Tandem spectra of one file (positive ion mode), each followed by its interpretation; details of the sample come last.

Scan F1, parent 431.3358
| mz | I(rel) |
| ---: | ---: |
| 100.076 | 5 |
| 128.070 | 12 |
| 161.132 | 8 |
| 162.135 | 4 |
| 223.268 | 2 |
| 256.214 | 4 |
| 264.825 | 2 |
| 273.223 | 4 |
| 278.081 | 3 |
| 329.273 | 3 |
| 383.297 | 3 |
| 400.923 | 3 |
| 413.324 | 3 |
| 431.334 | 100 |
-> Mass differences fit H2O to 413.324. Fragments with one fitting formula: 161.132 C12H17+, 128.070 C6H10NO2+, 100.076 C5H10NO+. RT 3.2 min.

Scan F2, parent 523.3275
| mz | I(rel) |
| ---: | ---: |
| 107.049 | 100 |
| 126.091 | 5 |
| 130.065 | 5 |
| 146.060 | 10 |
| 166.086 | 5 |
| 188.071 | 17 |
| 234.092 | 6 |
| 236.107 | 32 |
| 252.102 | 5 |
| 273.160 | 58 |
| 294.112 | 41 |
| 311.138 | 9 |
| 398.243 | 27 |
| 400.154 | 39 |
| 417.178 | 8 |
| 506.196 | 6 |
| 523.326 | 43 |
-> Fragments with one fitting formula: 126.091 C7H12NO+, 107.049 C7H7O+. Tentative formulas, best first: C30H43N4O4+ (79% of fragment height). RT 3.3 min.

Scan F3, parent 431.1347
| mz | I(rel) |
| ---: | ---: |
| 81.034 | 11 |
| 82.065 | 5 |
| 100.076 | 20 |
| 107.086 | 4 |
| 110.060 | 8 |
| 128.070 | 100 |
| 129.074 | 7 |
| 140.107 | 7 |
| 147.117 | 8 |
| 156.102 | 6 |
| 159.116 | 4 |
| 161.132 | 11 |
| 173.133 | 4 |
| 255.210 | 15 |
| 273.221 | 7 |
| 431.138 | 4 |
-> Fragments with one fitting formula: 161.132 C12H17+, 156.102 C8H14NO2+, 147.117 C11H15+, 140.107 C8H14NO+, 128.070 C6H10NO2+, 110.060 C6H8NO+, 100.076 C5H10NO+, 81.034 C5H5O+. Tentative formulas, best first: C23H19N4O5+ (81% of fragment height). RT 3.3 min.

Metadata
The study covers: Homo sapiens, Solanum lycopersicum
Mass spectrometer: Q Exactive
Extract: 70/30 methanol/water, SPE
Group: mixture percent fecal 1_fecal 2_tomato_serum: 0_75_0_25
Method: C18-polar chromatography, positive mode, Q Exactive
Material: mixture of extracts
Title: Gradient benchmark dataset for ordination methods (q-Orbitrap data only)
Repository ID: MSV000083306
